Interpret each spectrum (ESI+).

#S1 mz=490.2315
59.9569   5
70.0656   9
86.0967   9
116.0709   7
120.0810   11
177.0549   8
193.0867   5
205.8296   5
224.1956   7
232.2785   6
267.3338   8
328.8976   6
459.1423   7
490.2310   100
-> The ion is C26H33N3NaO5+. This ion alone may not settle the call. Observed at 2.8 min.

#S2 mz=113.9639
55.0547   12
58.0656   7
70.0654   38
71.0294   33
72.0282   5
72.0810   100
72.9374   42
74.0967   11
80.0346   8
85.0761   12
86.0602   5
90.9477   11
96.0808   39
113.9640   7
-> Unassigned. Observed at 2.8 min.

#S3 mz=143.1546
72.0810   19 = C4H10N+ loss of C4H9N
84.9598   54
85.0761   9 = C4H9N2+ loss of C4H10
98.0965   5 = C6H12N+ loss of C2H7N
100.1121   64 = C6H14N+ loss of C2H5N
101.1156   4
102.9703   12
114.1153   100
115.1187   7
120.0238   18
120.9810   4
121.9663   7
122.0194   6
143.1545   15 = precursor
-> Ion C8H19N2+, likely [M+H]+ of C8H18N2; structure open. Observed at 2.8 min.

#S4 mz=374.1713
70.0655   17 = C4H8N+
84.0445   5 = C4H6NO+
86.0965   7 = C5H12N+
116.0707   100 = C5H10NO2+
117.0741   6
120.0809   15 = C8H10N+
172.1155   5
198.1495   5 = C11H20NO2+ loss of C8H4N2O3
215.1392   6 = C10H19N2O3+ loss of C9H5NO2
217.1372   7
231.1127   9 = C13H15N2O2+ loss of C6H9NO3
245.1315   4
-> [M+H]+ of C19H23N3O5; a weak lead is O=C1CCC(C(=O)NC(Cc2ccccc2)C(=O)N2CCCC2C(=O)O)N1 or something close to it. Observed at 2.8 min.
Structure candidates, most likely first: O=C1CCC(C(=O)NC(Cc2ccccc2)C(=O)N2CCCC2C(=O)O)N1 as [M+H]+ (0.59) | Glu-Phe-Pro, NC(CCC(=O)O)C(=O)NC(Cc1ccccc1)C(=O)N1CCCC1C(=O)O as [M+H-H2O]+ (0.08) | not listed (0.33)

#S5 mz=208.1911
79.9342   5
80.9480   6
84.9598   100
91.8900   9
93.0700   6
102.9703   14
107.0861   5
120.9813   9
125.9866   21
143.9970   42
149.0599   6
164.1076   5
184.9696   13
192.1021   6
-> Tentative composition C10H26NO3+. This scan alone may not settle the call. Some main peaks are unassigned, so the spectrum may be mixed. Observed at 2.8 min.

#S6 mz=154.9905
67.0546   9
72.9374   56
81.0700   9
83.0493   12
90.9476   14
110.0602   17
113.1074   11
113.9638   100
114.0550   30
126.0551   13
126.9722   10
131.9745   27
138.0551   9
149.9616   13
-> Probably not a sample metabolite as such: iron adduct ion, FeC4H7N2O+. Observed at 2.9 min.

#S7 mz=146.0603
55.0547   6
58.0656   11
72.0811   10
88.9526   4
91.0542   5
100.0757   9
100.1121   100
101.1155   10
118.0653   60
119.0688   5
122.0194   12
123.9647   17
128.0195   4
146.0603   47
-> The ion is C9H8NO+. Some main peaks are unassigned, so the spectrum may be mixed. Observed at 2.9 min.

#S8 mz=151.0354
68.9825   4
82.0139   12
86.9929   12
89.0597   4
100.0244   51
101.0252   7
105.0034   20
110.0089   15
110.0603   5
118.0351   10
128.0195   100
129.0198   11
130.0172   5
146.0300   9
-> Probably not a sample metabolite as such: magnesium adduct ion, MgC5H7N2O2+. Observed at 2.9 min.

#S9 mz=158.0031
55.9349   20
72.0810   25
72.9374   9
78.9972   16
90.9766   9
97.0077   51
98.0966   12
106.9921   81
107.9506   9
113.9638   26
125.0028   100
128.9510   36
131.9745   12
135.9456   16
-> Unassigned. Observed at 2.9 min.

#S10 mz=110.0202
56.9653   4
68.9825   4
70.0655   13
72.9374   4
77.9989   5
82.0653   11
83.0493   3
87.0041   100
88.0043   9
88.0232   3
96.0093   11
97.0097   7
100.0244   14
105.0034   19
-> Probably not a sample metabolite as such: magnesium adduct ion, MgC2H4N3O+. Observed at 3.0 min.

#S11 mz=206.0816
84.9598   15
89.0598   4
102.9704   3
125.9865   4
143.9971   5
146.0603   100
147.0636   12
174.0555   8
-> Probably not a sample metabolite as such: calcium adduct ion, CaC5H16N3O3+. Observed at 3.0 min.

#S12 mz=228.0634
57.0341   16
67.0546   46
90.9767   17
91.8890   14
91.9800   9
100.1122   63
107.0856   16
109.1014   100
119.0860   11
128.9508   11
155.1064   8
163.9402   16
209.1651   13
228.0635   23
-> The ion is C11H11NNaO3+. This ion alone may not settle the call. Some main peaks are unassigned, so the spectrum may be mixed. Observed at 3.0 min.

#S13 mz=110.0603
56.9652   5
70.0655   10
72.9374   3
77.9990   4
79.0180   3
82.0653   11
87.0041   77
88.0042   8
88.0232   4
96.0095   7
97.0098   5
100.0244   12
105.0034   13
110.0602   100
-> Tentative composition C6H8NO+. This spectrum alone may not be enough to confirm it. Observed at 3.1 min.

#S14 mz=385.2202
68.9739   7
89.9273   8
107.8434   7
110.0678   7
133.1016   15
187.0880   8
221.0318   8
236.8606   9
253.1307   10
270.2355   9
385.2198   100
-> Tentative composition C18H34NaO7+. This ion alone may not settle the call. Observed at 3.1 min.

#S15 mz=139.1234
56.9652   6
70.0655   8 = C4H8N+ loss of C4H7N
72.9375   4
74.0967   18 = C4H12N+ loss of C4H3N
95.0856   4 = C7H11+ loss of CH4N2
97.0760   8 = C5H9N2+ loss of C3H6
98.0964   8 = C6H12N+ loss of C2H3N
111.0918   5 = C6H11N2+ loss of C2H4
111.9684   10
113.9638   8
116.9720   4
122.0601   5
126.0552   5
139.1233   100 = precursor
-> Tentative composition C8H15N2+. This spectrum alone may not be enough to confirm it. Observed at 3.1 min.

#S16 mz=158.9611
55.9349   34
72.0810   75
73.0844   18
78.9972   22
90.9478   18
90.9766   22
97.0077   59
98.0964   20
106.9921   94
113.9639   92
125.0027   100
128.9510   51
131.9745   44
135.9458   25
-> Likely inorganic or metal-containing ion. Observed at 3.2 min.

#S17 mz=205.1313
67.9799   6
80.9480   17
90.9766   11
112.8729   7
116.0530   17
158.0478   7
178.1206   66 = C9H17NNaO+ loss of HCN
205.1314   100 = precursor
-> The ion is C10H18N2NaO+. This scan alone may not settle the call. Observed at 3.2 min.

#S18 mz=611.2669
126.0222   91 = C2H8NO3S+
208.0640   30 = C7H14NO4S+
209.1327   10
227.1430   25 = C16H19O+
235.1485   13
253.1580   21 = C10H25N2O3S+
317.2261   30
335.2370   100
336.2405   25
353.2472   20
460.2512   39 = C23H40O7S+•
478.2621   63
479.2661   14
514.2845   13 = C26H44NO7S+ loss of H3NO3S
-> Ion C26H47N2O10S2+, likely [M+NH4]+ of C26H43NO10S2; structure open. Likely class: Steroids and steroid derivatives. Observed at 3.2 min.

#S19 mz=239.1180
60.0812   3
67.0546   3 = C5H7+ loss of C10H8N2O
89.0598   19
91.8895   12
100.1122   4
109.8741   3
118.0654   10 = C8H8N+ loss of C7H7NO
123.0804   6 = C8H11O+ loss of C7H4N2
133.0864   7
146.0602   26 = C9H8NO+ loss of C6H7N
147.0682   27 = C9H9NO+•
187.1359   3
211.1234   7 = C14H15N2+ loss of CO
239.1180   100 = precursor
-> Ion C15H15N2O+, likely [M+H]+ of C15H14N2O; structure open. This scan alone may not settle the call. Observed at 3.2 min.

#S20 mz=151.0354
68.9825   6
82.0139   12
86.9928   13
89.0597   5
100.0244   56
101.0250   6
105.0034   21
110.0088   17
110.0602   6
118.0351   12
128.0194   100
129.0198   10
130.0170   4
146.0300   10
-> Probably not a sample metabolite as such: magnesium adduct ion, MgC5H7N2O2+. Observed at 3.2 min.

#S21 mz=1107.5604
61.0289   25 = C2H5O2+
85.0285   80 = C4H5O2+
91.0390   26 = C3H7O3+
95.0856   37 = C7H11+
97.0285   54 = C5H5O2+
109.1013   34 = C8H13+
127.0392   47 = C6H7O3+
133.1015   24 = C10H13+
141.0186   100 = C6H5O4+
145.0497   54 = C6H9O4+
149.1326   35 = C11H17+
163.0601   43 = C6H11O5+
421.3468   42 = C30H45O+
439.3574   30 = C30H47O2+
-> [M+H]+ of C53H86O24; a weak lead is CC1(C)CC2C3=CCC4C5(C)CCC(OC6OC(C(=O)O)C(O)C(O)C6OC6OC(CO)C(O)C(O)C6OC6OC(CO)C(O)C(O)C6O)C(C)(CO)C5CCC4(C)C3(C)CCC2(C)C(OC2OCC(O)C(O)C2O)C1O or something close to it. Likely class: Prenol lipids. Observed at 3.2 min.
Structure candidates for C53H86O24 [M+H]+, most likely first: Soyasaponin A2, CC1(C)CC2C3=CCC4C5(C)CCC(OC6OC(C(=O)O)C(O)C(O)C6OC6OC(CO)C(O)C(O)C6O)C(C)(CO)C5CCC4(C)C3(C)CCC2(C)C(OC2OCC(O)C(OC3OC(CO)C(O)C(O)C3O)C2O)C1O (0.30) | CC1(C)CC2C3=CCC4C5(C)CCC(OC6OC(C(=O)O)C(O)C(O)C6OC6OC(CO)C(O)C(O)C6O)C(C)(CO)C5CCC4(C)C3(C)CCC2(C)C(OC2OCC(O)C(O)C2OC2OC(CO)C(O)C(O)C2O)C1O (0.12) | CC1(C)CC2C3=CCC4C5(C)CCC(OC6OC(C(=O)O)C(O)C(O)C6OC6OC(CO)C(O)C(O)C6OC6OC(CO)C(O)C(O)C6O)C(C)(CO)C5CCC4(C)C3(C)CCC2(C)C(OC2OCC(O)C(O)C2O)C1O (0.06) | CC1(C)CC(O)C2(CO)C(O)CC3(C)C(=CCC4C5(C)CCC(OC6OC(C(=O)O)C(O)C(OC7OCC(O)C(O)C7OC7OC(CO)C(O)C(O)C7O)C6OC6OC(CO)C(O)C(O)C6O)C(C)(C)C5CCC43C)C2C1 (0.06) | not listed (0.46)

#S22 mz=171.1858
72.0447   4
72.0810   9 = C4H10N+ loss of C6H13N
86.0965   6 = C5H12N+ loss of C5H11N
88.9526   5
89.0710   7
100.1121   100 = C6H14N+ loss of C4H9N
101.1155   6
113.1074   12 = C6H13N2+ loss of C4H10
128.1436   5 = C8H18N+ loss of C2H5N
142.1467   47
143.1498   4
148.9772   5
171.1857   10 = precursor
-> Ion C10H23N2+, likely [M+H]+ of C10H22N2; structure open. Observed at 3.3 min.
Structure candidates for C10H22N2 [M+H]+, most likely first: N,N,N',N'-tetraethylethene-1,2-diamine, CCN(C=CN(CC)CC)CC (0.17) | not listed (0.83)

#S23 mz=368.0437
109.9857   5
136.9227   6
143.0863   6 = C11H11+
144.9290   6
147.0448   6 = C9H7O2+
153.0550   7 = C8H9O3+
164.9019   6
231.0071   6
234.2457   7
243.1020   17
271.0602   100 = C15H11O5+ loss of H3NO3S
272.0638   14
287.0553   9 = C15H11O6+ loss of H3NO2S
351.0166   35 = C15H11O8S+ loss of NH3
-> Ion C15H14NO8S+, likely [M+NH4]+ of C15H10O8S; structure open. Observed at 3.3 min.

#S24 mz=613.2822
126.0222   82 = C2H8NO3S+
199.1486   13 = C15H19+
208.0640   27 = C7H14NO4S+
209.1327   29
213.1640   14 = C16H21+
227.1430   27 = C16H19O+
227.1794   12 = C17H23+
319.2420   39
337.2525   76
338.2560   19
462.2671   100
463.2705   28
480.2778   27
498.2884   12
-> The ion is C26H49N2O10S2+. Likely class: Steroids and steroid derivatives. Observed at 3.3 min.

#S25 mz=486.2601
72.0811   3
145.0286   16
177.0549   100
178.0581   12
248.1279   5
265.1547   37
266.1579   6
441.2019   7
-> Ranked ion formulas (unconfirmed): C26H36N3O6+ 0.39. Observed at 3.3 min.

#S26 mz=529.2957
119.0858   12 = C9H11+
126.0221   34 = C2H8NO3S+
183.1178   7 = C14H15+
209.1326   100
210.1359   13
227.1432   8 = C16H19O+
315.2102   7
333.2209   21
335.2354   10 = C16H35N2O3S+ loss of C10H10O4
351.2319   24
352.2363   8
476.2463   20 = C26H38NO5S+ loss of 2 H2O + NH3
479.5510   8
511.7276   8
-> Ion C26H45N2O7S+, likely [M+NH4]+ of C26H41NO7S; structure open. Likely class: Steroids and steroid derivatives. Observed at 3.3 min.
Structure candidates for C26H41NO7S [M+NH4]+, most likely first: CC(CCC(=O)NCCS(=O)(=O)O)C1CCC2C3C(=O)CC4CC(=O)CCC4(C)C3CC(O)C12C (in silico) (0.11) | not listed (0.89)

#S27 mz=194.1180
89.0598   94
91.8891   14
125.9645   11
126.9723   14
130.0172   18
131.9511   13
133.0860   18
135.0442   41 = C8H7O2+ loss of C3H9N
135.1173   31 = C10H15+ loss of CHNO2
149.0599   17 = C9H9O2+ loss of C2H7N
149.9617   18
170.9733   18
172.9776   26
194.1181   100 = precursor
-> Tentative composition C11H16NO2+. This scan alone may not settle the call. Observed at 3.4 min.
Structure candidates, most likely first: (3-carboxyphenyl)methyl-trimethylazanium, C[N+](C)(C)Cc1cccc(C(=O)O)c1 as [M]+ (0.24) | (4-carboxyphenyl)methyl-trimethylazanium, C[N+](C)(C)Cc1ccc(C(=O)O)cc1 as [M]+ (0.13) | 1,3-Benzodioxolylbutanamine, CCC(N)Cc1ccc2c(c1)OCO2 as [M+H]+ (0.05) | not listed (0.58)

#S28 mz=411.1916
72.0810   4
89.1073   4 = C4H13N2+
145.0286   23 = C9H5O2+
147.0442   39 = C9H7O2+ coumaroyl acylium
148.0475   3
177.0548   100 = C10H9O3+ feruloyl acylium
178.0581   12
218.1175   6 = C13H16NO2+ from *CCCCNC(=O)C=Cc1ccc(O)cc1
235.1440   26 = C13H19N2O2+ from *NCCCCNC(=O)C=Cc1ccc(O)cc1
236.1477   4
248.1281   3
265.1546   21 = C14H21N2O3+ loss of C9H6O2
266.1582   4
-> Likely COc1cc(C=CC(=O)NCCCCNC(=O)C=Cc2ccc(O)cc2)ccc1O (C23H26N2O5, [M+H]+). Likely class: Cinnamic acids and derivatives. Observed at 3.4 min.
Structure candidates for C23H26N2O5 [M+H]+, most likely first: COc1cc(C=CC(=O)NCCCCNC(=O)C=Cc2ccc(O)cc2)ccc1O (0.72) | Coumaroyl feruloylputrescine, COc1cc(C=CC(=O)N(CCCCN)C(=O)C=Cc2ccc(O)cc2)ccc1O (0.04) | not listed (0.24)

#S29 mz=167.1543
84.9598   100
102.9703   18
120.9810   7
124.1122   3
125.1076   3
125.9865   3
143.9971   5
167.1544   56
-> Tentative composition C10H19N2+. This spectrum alone may not be enough to confirm it. Some main peaks are unassigned, so the spectrum may be mixed. Observed at 3.4 min.

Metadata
Source: Mus musculus
Mass spectrometer: Q Exactive
Treatment: mono-colonized with Bifidobacterium adolescentis
Material: feces
Project: Mono-Colonized GF Reporter Mice
Accession: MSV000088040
